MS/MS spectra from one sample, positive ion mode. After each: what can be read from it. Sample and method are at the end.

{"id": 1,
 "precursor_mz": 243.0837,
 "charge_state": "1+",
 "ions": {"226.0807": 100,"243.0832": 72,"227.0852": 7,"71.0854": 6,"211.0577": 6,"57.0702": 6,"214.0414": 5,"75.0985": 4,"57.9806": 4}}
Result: Tentative formulas, best first: C15H15OS+ (66% of fragment height); C9H16NaO6+ (66% of fragment height). Assuming C15H15OS+: fragments: 211.0577 C14H11S+, 57.0702 C4H9+. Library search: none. RT = 2.4 min

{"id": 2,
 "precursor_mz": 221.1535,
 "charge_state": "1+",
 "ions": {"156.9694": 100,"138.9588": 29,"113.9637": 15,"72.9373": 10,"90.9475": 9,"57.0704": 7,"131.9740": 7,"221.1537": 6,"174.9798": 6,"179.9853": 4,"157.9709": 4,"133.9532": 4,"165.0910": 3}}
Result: Best ion formula, uncertain: C14H21O2+. This spectrum alone may not be enough to confirm it. Some main peaks are unassigned, so the spectrum may be mixed. RT = 2.5 min

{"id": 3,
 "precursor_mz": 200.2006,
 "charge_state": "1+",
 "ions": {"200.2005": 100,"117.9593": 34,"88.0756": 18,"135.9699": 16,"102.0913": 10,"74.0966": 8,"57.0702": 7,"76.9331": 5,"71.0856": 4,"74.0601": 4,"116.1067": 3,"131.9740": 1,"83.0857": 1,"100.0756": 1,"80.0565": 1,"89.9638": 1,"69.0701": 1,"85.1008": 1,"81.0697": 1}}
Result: Ion C12H26NO+, likely [M+H]+ of C12H25NO; structure open. RT = 2.5 min

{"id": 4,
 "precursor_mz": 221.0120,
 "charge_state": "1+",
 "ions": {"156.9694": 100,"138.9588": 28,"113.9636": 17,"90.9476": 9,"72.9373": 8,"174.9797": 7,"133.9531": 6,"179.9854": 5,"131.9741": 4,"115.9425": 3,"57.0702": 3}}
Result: Reads as inorganic or metal-containing ion. RT = 2.5 min

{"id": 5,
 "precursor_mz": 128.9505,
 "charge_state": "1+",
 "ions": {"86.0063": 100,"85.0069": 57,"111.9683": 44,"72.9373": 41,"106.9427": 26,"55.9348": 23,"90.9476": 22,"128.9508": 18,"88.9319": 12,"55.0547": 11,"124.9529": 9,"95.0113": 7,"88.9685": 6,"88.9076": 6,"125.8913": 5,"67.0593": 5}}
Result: Reads as inorganic or metal-containing ion. This scan alone may not settle the call. RT = 2.5 min

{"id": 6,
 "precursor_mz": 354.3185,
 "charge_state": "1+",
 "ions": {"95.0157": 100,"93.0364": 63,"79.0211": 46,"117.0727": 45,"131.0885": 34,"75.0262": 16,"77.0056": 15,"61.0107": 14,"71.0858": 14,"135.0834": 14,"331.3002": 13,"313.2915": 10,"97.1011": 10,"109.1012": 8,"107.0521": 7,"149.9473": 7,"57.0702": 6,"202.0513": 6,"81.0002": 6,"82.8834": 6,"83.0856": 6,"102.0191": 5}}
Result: No confident formula. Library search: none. RT = 2.5 min

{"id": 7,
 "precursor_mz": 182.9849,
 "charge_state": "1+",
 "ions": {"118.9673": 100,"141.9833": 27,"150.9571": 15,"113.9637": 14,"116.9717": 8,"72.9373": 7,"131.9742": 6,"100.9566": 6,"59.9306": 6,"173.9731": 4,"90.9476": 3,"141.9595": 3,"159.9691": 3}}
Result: Reads as inorganic or metal-containing ion. RT = 2.6 min

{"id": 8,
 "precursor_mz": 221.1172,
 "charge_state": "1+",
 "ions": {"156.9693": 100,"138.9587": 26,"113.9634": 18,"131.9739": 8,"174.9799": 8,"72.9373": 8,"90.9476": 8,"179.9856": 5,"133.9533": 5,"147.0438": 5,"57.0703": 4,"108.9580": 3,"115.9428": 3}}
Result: Ion C13H17O3+, likely [M+H]+ of C13H16O3; structure open. Some main peaks are unassigned, so the spectrum may be mixed. RT = 2.5 min

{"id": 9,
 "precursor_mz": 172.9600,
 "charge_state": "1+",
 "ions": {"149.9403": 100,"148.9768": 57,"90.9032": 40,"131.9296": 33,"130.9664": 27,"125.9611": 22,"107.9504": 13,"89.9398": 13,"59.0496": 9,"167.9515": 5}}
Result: Reads as inorganic or metal-containing ion. RT = 2.5 min

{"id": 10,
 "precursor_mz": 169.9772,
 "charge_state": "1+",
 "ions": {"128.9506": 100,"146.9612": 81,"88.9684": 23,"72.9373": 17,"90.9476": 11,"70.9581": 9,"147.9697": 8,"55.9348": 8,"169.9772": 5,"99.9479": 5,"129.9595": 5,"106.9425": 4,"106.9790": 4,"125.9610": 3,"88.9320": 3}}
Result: Reads as inorganic or metal-containing ion. RT = 2.4 min

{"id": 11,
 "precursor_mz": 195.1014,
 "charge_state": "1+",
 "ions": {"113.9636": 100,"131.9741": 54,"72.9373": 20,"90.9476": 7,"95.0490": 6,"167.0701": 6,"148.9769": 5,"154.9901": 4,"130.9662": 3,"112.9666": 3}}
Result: Best ion formula, uncertain: C11H15O3+. Some main peaks are unassigned, so the spectrum may be mixed. RT = 2.5 min

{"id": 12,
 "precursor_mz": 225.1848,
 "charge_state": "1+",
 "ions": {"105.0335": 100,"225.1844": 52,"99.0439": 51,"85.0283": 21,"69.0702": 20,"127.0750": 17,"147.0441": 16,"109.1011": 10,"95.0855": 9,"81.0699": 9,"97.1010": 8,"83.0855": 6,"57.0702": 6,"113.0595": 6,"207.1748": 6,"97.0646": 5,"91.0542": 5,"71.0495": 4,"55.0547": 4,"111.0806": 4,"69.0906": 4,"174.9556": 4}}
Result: The ion is C14H25O2+. RT = 2.6 min

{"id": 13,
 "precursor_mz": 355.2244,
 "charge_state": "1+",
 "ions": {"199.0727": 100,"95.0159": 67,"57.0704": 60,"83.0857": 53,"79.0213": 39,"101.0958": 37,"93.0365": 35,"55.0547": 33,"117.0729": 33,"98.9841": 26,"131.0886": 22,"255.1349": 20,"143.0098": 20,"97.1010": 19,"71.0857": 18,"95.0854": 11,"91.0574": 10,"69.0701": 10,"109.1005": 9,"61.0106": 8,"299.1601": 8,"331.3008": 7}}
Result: Ion C16H36O6P+, likely [M+H]+ of C16H35O6P; structure open. RT = 2.6 min.
Peaks:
  m/z 55.0547 C4H7+
  m/z 57.0704 C4H9+
  m/z 69.0701 C5H9+
  m/z 71.0857 C5H11+
  m/z 83.0857 C6H11+
  m/z 95.0854 C7H11+
  m/z 97.1010 C7H13+
  m/z 98.9841 H4O4P+
  m/z 101.0958 C6H13O+
  m/z 109.1005 C8H13+
  m/z 143.0098 C2H8O5P+
  m/z 199.0727 C6H16O5P+
  m/z 255.1349 C10H24O5P+
Ranked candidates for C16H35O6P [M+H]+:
  CCCCOCCOP(=O)(OCCCC)OCCOCCCC (in silico), p=0.21
  something else, p=0.79

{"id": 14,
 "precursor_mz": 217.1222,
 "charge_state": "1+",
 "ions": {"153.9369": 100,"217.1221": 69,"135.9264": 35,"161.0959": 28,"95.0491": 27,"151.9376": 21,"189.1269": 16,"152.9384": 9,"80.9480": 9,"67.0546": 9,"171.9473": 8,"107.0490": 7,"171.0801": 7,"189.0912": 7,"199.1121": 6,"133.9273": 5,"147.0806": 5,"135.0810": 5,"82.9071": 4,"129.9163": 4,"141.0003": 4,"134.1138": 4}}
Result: The ion is C14H17O2+. This scan alone may not settle the call. Some main peaks are unassigned, so the spectrum may be mixed. RT = 2.4 min

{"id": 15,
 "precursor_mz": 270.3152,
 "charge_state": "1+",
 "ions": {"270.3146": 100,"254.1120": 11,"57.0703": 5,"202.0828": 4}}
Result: The ion is C18H40N+. RT = 2.5 min

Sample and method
Mass spectrometer: Q Exactive
Sample: run type: blank; method: C18 positive mode Q Exactive
Data set: ONR Primary - Human-Plasma
Accession: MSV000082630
